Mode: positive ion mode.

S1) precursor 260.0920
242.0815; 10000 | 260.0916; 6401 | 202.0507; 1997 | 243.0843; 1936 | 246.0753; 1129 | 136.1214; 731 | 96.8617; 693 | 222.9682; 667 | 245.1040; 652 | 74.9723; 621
Tentatively droxacin, CCn1cc(C(=O)O)c(=O)c2cc3c(cc21)CCO3 (C14H13NO4, [M+H]+). Estimated probability 0.53. RT 139 s.
Ranked candidates for C14H13NO4 [M+H]+: droxacin, CCn1cc(C(=O)O)c(=O)c2cc3c(cc21)CCO3 (0.53); O=C1NC2CC=CC(O)C2c2cc3c(cc21)OCO3 (0.07); O=C1NC2C(O)CC=CC2c2cc3c(cc21)OCO3 (0.04); none of these (0.36)
Assigned peaks: m/z 260.0916 C14H14NO4+ precursor; m/z 242.0815 C14H12NO3+; m/z 202.0507 C11H8NO3+

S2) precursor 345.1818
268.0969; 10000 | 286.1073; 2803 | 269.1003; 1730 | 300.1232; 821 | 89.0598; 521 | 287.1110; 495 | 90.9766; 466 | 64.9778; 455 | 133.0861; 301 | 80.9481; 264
Tentative composition C19H25N2O4+. Estimated probability 0.77. RT 261 s.
Ranked candidates for C19H21NO4 [M+NH4]+: CCCOC(=O)c1cccc(N2C(=O)C3C4CCC(C4)C3C2=O)c1 (0.12); CC(C)OC(=O)c1cccc(N2C(=O)C3C4CCC(C4)C3C2=O)c1 (0.08); CC(C)OC(=O)c1cc2cc3c4c(c2oc1=O)CCCN4CCC3 (0.04); none of these (0.76)
Assigned peaks: m/z 300.1232 C17H18NO4+; m/z 286.1073 C16H16NO4+; m/z 268.0969 C16H14NO3+

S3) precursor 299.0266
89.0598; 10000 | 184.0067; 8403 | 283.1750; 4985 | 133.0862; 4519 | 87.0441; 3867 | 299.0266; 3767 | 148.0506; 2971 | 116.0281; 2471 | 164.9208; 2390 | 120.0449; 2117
Ion C10H11N4O3S2+, likely [M+H]+ of C10H10N4O3S2; structure open. RT 163 s.

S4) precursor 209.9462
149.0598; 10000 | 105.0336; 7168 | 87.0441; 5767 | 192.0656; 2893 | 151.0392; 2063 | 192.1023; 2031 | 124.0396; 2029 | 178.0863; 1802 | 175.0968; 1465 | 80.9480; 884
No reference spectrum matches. No confident formula. RT 15 s.

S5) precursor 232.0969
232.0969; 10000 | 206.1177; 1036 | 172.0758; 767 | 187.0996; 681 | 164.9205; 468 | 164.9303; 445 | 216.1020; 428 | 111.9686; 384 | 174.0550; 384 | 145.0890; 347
Tentative composition C13H14NO3+. RT 20 s.

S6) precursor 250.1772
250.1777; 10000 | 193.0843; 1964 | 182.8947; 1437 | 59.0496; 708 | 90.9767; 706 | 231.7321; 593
Tentative composition C13H25NNaO2+. Another ion of the same compound would help confirm this. RT 420 s.

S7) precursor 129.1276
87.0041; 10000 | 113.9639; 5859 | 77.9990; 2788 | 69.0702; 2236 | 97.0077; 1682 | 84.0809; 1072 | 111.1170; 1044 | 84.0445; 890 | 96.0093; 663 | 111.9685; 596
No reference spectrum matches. No confident formula. Neutral losses: H2O to 111.1170. Small ions: 111.1170 C8H15+, 84.0809 C5H10N+, 69.0702 C5H9+. RT 134 s.

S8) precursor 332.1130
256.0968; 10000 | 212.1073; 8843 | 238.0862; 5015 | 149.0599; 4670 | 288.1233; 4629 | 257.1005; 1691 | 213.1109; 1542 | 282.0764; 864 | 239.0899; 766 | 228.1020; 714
Tentative composition C17H18NO6+. Estimated probability 0.85. RT 91 s.
Assigned peaks: m/z 288.1233 C16H18NO4+; m/z 282.0764 C16H12NO4+; m/z 256.0968 C15H14NO3+; m/z 238.0862 C15H12NO2+; m/z 228.1020 C14H14NO2+; m/z 212.1073 C14H14NO+; m/z 149.0599 C9H9O2+

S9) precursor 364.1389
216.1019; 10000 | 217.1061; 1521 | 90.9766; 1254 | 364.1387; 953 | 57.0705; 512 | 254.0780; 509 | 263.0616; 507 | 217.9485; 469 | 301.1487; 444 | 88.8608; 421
Ion formula C18H22NO7+; adduct and structure open. This scan alone may not settle the call. Estimated probability 0.97. RT 195 s.
Assigned peaks: m/z 364.1387 C18H22NO7+ precursor; m/z 216.1019 C13H14NO2+; m/z 57.0705 C4H9+

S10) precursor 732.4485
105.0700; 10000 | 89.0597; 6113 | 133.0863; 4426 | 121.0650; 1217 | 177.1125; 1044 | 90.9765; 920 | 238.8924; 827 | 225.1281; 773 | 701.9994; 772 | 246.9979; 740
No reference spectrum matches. No confident formula. Small ions: 133.0863 C6H13O3+, 121.0650 C8H9O+, 105.0700 C8H9+, 89.0597 C4H9O2+. RT 375 s.

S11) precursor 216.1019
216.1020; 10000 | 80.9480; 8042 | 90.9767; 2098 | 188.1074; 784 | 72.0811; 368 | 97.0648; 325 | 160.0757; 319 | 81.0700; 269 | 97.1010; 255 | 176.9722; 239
Tentative composition C13H14NO2+. Another ion of the same compound would help confirm this. Some main peaks are unassigned, so the spectrum may be mixed. RT 260 s.

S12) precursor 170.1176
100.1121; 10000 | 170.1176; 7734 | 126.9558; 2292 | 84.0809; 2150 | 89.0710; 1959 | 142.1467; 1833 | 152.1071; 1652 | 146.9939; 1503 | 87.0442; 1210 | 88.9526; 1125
Ion C9H16NO2+, likely [M+H]+ of C9H15NO2; structure open. Estimated probability 0.75. RT 16 s.
Assigned peaks: m/z 170.1176 C9H16NO2+ precursor; m/z 152.1071 C9H14NO+; m/z 100.1121 C6H14N+; m/z 87.0442 C4H7O2+; m/z 84.0809 C5H10N+

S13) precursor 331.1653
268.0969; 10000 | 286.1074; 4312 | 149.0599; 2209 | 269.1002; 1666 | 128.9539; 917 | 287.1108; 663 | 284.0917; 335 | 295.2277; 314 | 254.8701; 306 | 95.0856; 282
[M+NH4]+ of C18H19NO4, probably Coumarin 314, CCOC(=O)c1cc2cc3c4c(c2oc1=O)CCCN4CCC3. Class: Coumarins and derivatives. Estimated probability 0.85. RT 259 s.
Ranked candidates for C18H19NO4 [M+NH4]+: Coumarin 314, CCOC(=O)c1cc2cc3c4c(c2oc1=O)CCCN4CCC3 (0.85); none of these (0.15)
Assigned peaks: m/z 286.1074 C16H16NO4+; m/z 268.0969 C16H14NO3+ from *C(=O)c1cc2cc3c4c(c2oc1=O)CCCN4CCC3; m/z 149.0599 C9H9O2+

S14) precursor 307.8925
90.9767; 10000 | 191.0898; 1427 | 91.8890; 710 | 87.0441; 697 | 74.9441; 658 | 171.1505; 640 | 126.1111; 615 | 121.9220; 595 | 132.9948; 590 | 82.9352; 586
Likely inorganic or metal-containing ion. This scan alone may not settle the call. Estimated probability 0.75. RT 15 s.

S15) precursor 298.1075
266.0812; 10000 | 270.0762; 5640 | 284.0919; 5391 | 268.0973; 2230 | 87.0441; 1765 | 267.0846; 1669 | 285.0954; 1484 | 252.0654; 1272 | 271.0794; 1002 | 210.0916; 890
Ion C17H16NO4+, likely [M+H]+ of C17H15NO4; structure open. Estimated probability 0.81. RT 271 s.
Assigned peaks: m/z 284.0919 C16H14NO4+; m/z 270.0762 C15H12NO4+; m/z 268.0973 C16H14NO3+; m/z 266.0812 C16H12NO3+; m/z 252.0654 C15H10NO3+; m/z 210.0916 C14H12NO+; m/z 87.0441 C4H7O2+

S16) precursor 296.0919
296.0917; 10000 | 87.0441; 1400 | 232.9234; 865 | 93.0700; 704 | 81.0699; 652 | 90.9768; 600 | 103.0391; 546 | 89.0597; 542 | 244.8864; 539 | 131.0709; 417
Ion formula C17H14NO4+; adduct and structure open. Another ion of the same compound would help confirm this. RT 120 s.

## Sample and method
Mass spectrometer: Q Exactive
Study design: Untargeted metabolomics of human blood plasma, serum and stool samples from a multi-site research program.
Run type: standard
Title: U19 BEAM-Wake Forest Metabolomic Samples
